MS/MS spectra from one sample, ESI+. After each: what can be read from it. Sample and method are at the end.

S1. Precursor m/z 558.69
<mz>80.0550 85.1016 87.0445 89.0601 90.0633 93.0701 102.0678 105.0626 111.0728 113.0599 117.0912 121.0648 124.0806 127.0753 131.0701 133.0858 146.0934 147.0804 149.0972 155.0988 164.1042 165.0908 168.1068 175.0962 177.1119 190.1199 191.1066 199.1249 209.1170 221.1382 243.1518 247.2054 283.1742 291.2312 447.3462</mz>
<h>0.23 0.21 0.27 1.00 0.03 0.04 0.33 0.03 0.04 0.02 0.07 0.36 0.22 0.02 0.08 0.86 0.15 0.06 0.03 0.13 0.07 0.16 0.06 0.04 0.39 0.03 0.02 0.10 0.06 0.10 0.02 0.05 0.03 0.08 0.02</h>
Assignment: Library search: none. No confident formula. Small ions: 89.0601 C4H9O2+, 87.0445 C4H7O2+, 85.1016 C6H13+. Observed at 6.8 min.

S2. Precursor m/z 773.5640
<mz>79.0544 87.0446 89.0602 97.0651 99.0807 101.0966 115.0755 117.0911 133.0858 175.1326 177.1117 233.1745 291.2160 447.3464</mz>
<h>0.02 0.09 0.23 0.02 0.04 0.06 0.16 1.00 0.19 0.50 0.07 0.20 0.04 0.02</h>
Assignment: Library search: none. No confident formula. Small ions: 89.0602 C4H9O2+, 87.0446 C4H7O2+. Observed at 6.5 min.

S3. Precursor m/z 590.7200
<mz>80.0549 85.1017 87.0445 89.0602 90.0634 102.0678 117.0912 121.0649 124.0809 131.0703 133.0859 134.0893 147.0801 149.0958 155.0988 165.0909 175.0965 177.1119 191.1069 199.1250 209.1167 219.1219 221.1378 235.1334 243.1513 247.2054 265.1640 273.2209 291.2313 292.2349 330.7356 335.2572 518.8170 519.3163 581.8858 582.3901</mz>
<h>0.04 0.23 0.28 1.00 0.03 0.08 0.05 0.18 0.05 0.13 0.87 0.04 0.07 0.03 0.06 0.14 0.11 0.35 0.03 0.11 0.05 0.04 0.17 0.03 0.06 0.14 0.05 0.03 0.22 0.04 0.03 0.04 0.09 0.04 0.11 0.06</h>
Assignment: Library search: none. No confident formula. Small ions: 89.0602 C4H9O2+, 87.0445 C4H7O2+, 85.1017 C6H13+. Observed at 6.9 min.

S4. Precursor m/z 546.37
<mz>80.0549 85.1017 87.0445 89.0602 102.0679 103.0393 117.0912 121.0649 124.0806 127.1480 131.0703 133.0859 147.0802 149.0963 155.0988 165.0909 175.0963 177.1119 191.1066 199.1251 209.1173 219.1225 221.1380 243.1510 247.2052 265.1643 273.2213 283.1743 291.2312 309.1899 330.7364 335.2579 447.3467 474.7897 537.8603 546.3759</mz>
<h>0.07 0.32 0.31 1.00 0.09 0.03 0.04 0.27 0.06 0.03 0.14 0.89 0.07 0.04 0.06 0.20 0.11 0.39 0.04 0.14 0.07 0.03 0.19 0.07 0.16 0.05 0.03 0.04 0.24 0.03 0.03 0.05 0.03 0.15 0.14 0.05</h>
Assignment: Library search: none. No confident formula. Small ions: 89.0602 C4H9O2+, 87.0445 C4H7O2+, 85.1017 C6H13+. Observed at 6.9 min.

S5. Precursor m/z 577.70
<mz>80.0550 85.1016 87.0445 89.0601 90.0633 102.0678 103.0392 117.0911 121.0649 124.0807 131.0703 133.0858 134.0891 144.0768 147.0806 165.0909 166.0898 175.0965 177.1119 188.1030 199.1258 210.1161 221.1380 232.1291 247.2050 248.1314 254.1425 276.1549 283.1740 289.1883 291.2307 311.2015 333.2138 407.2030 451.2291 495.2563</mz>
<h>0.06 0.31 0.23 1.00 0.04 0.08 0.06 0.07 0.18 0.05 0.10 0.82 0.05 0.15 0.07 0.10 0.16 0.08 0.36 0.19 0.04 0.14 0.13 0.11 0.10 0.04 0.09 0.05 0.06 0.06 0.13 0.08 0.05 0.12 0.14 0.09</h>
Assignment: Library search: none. No confident formula. Small ions: 103.0392 C4H7O3+, 89.0601 C4H9O2+, 87.0445 C4H7O2+, 85.1016 C6H13+. Observed at 6.8 min.

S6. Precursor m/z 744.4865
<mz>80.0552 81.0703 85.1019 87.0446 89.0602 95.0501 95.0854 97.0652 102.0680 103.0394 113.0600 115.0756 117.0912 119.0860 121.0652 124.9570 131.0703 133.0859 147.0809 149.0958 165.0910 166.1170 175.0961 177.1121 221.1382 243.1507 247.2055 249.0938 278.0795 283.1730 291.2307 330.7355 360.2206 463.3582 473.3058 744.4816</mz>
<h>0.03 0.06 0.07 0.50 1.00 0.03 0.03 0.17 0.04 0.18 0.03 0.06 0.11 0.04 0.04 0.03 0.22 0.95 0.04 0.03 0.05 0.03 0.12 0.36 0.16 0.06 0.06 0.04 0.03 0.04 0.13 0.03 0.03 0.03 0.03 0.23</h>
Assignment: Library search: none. No confident formula. Small ions: 103.0394 C4H7O3+, 89.0602 C4H9O2+, 87.0446 C4H7O2+, 85.1019 C6H13+, 81.0703 C6H9+. Observed at 6.6 min.

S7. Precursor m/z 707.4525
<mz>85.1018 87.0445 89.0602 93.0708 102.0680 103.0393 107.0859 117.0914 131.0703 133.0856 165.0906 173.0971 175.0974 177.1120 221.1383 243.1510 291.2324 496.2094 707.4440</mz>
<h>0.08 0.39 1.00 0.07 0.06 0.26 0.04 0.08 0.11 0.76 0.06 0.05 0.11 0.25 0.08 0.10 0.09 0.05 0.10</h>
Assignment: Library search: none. No confident formula. Small ions: 103.0393 C4H7O3+, 93.0708 C7H9+, 89.0602 C4H9O2+, 87.0445 C4H7O2+, 85.1018 C6H13+. Observed at 6.5 min.

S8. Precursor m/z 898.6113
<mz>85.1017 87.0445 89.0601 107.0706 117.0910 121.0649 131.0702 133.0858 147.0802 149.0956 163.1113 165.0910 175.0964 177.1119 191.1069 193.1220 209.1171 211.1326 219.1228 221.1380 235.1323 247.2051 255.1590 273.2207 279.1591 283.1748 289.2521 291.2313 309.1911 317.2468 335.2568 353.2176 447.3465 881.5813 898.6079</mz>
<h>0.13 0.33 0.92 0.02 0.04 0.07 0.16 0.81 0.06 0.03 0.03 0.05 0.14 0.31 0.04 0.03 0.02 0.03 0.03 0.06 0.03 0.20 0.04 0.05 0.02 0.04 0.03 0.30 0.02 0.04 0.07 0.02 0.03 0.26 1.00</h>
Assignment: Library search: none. No confident formula. Small ions: 89.0601 C4H9O2+, 87.0445 C4H7O2+, 85.1017 C6H13+. Observed at 7.0 min.

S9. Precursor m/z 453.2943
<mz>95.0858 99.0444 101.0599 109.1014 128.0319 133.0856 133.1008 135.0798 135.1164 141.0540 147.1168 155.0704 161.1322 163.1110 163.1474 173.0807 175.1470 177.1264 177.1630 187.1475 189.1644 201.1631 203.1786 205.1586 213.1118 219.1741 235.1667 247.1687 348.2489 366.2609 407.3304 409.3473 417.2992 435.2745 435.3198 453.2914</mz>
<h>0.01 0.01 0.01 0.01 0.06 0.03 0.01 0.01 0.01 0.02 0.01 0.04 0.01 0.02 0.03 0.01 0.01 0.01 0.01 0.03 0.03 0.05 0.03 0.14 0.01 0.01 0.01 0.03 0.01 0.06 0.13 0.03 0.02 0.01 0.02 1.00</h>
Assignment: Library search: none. No confident formula. Small ions: 161.1322 C12H17+, 147.1168 C11H15+, 135.1164 C10H15+, 133.1008 C10H13+, 95.0858 C7H11+. Observed at 6.6 min.

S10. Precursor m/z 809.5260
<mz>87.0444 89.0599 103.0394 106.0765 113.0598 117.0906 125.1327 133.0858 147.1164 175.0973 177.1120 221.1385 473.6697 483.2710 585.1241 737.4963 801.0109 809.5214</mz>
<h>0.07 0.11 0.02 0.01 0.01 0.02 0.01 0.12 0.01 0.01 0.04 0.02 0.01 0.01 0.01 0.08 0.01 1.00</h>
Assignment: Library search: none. No confident formula. Small ions: 147.1164 C11H15+, 125.1327 C9H17+, 103.0394 C4H7O3+, 89.0599 C4H9O2+, 87.0444 C4H7O2+. Observed at 6.6 min.

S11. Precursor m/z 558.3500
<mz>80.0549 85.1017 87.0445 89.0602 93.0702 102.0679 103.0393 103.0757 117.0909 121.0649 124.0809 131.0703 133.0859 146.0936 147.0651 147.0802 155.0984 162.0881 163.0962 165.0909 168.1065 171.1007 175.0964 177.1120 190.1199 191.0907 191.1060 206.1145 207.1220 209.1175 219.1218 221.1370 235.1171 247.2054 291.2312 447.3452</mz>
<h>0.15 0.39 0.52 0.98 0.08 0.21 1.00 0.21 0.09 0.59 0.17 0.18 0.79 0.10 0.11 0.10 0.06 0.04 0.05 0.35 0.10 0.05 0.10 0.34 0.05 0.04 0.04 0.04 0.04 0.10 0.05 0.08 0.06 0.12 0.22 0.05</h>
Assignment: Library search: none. No confident formula. Small ions: 103.0393 C4H7O3+, 93.0702 C7H9+, 89.0602 C4H9O2+, 87.0445 C4H7O2+, 85.1017 C6H13+. Observed at 7.0 min.

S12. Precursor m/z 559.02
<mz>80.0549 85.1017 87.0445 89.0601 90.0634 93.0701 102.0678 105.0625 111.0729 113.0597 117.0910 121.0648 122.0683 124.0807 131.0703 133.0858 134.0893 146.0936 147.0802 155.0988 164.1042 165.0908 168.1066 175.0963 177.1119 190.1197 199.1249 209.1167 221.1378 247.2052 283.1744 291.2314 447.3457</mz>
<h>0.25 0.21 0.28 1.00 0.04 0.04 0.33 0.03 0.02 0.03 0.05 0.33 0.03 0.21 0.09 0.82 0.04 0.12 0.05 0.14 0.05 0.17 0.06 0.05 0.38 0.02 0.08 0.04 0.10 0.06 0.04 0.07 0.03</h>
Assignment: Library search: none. No confident formula. Small ions: 89.0601 C4H9O2+, 87.0445 C4H7O2+, 85.1017 C6H13+. Observed at 6.8 min.

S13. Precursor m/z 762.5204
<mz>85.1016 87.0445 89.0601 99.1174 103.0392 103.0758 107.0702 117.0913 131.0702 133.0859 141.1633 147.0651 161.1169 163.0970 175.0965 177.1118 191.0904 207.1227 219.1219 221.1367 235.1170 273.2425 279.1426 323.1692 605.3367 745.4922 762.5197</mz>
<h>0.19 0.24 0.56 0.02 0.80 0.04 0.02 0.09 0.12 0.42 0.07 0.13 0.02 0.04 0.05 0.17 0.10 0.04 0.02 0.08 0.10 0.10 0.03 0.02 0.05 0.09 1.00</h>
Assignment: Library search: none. No confident formula. Small ions: 141.1633 C10H21+, 103.0392 C4H7O3+, 89.0601 C4H9O2+, 87.0445 C4H7O2+, 85.1016 C6H13+. Observed at 6.6 min.

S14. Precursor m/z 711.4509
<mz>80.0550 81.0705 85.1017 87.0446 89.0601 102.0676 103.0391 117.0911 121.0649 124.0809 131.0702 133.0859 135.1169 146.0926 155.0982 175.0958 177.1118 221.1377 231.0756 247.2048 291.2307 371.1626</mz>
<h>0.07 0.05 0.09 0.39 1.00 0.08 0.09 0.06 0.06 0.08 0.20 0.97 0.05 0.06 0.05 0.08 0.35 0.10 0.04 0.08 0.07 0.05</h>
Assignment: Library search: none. No confident formula. Small ions: 103.0391 C4H7O3+, 89.0601 C4H9O2+, 87.0446 C4H7O2+, 85.1017 C6H13+. Observed at 6.7 min.

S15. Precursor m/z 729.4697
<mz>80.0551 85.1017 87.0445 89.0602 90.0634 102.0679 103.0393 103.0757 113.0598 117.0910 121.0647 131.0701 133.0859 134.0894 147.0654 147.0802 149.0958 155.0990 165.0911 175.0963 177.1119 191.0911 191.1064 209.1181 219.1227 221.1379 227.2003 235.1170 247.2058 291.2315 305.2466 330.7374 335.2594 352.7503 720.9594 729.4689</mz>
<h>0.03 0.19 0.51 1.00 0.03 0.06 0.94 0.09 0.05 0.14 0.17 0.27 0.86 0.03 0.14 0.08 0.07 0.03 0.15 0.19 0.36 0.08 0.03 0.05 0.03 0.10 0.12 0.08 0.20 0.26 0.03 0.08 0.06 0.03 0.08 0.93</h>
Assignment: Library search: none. No confident formula. Small ions: 103.0393 C4H7O3+, 89.0602 C4H9O2+, 87.0445 C4H7O2+, 85.1017 C6H13+. Observed at 6.9 min.

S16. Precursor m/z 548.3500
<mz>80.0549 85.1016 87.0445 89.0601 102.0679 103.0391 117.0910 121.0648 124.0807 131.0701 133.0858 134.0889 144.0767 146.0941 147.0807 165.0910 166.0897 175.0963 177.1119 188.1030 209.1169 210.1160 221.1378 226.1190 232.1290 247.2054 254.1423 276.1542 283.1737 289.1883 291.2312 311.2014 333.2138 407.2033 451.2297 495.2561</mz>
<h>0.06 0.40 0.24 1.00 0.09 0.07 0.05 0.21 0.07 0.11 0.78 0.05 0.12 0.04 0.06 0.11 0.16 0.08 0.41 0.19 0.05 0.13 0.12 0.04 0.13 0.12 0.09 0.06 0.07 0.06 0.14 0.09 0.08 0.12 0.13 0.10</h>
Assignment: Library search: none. No confident formula. Small ions: 103.0391 C4H7O3+, 89.0601 C4H9O2+, 87.0445 C4H7O2+, 85.1016 C6H13+. Observed at 6.8 min.

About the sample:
Organism or sample type: Homo sapiens
MS platform: Q Exactive
Sample: method: Q Exactive; material: feces
Study: AMG SeedGrant
Keywords: fecal, American gut, uk gut
